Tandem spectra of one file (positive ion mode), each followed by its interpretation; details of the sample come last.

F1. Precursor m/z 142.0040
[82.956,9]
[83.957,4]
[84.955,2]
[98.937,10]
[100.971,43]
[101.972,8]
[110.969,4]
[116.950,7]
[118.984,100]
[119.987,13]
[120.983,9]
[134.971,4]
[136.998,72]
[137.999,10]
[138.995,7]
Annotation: Likely inorganic or metal-containing ion. Observed at 0.2 min.

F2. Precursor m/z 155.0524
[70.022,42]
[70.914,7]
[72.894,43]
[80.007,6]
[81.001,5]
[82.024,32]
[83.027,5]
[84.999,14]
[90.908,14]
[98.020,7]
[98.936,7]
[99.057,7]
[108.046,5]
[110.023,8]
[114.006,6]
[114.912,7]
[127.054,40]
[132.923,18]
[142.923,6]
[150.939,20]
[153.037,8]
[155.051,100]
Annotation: Unassigned. Observed at 2.0 min.

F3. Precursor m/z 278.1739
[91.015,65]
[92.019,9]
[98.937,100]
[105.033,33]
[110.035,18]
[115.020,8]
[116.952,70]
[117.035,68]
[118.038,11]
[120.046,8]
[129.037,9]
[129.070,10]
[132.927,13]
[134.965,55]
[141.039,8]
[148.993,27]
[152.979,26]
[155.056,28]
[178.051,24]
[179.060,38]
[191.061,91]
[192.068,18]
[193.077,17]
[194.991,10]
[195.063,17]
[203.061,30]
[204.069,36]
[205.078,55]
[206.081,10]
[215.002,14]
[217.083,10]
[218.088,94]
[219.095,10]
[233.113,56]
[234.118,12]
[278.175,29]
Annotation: No confident match or formula. Observed at 2.6 min.

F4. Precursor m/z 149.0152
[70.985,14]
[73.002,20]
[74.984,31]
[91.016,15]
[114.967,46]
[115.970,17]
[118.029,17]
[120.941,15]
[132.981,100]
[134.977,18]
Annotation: Likely inorganic or metal-containing ion. Observed at 2.9 min.

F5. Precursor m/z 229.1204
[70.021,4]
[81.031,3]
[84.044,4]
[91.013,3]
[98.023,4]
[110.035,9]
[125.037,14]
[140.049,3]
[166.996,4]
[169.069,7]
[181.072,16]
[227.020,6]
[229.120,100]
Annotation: No annotation. Observed at 3.1 min.

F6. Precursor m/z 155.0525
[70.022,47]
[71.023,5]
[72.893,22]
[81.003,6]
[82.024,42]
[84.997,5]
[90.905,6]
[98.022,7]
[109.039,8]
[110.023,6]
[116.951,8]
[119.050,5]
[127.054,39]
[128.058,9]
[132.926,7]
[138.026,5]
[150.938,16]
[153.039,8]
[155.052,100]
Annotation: Losses from the precursor: NH3 to 138.026. Observed at 3.2 min.

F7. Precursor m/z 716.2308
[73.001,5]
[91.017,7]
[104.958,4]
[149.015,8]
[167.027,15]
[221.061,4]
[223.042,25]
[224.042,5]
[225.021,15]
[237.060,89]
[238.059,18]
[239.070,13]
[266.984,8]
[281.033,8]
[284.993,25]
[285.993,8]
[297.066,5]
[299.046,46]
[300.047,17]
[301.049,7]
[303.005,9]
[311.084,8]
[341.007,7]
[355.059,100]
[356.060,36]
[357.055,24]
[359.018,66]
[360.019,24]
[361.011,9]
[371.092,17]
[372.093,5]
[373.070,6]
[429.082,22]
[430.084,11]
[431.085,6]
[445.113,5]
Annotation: Candidate ion formulas, none certain: C33H38N3O15+ (score 0.08, explains 93%). Observed at 7.5 min.

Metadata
Instrument: impact HD
Run type: blank
Title: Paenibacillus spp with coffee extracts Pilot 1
Keywords: Paenibacillus, Coffee
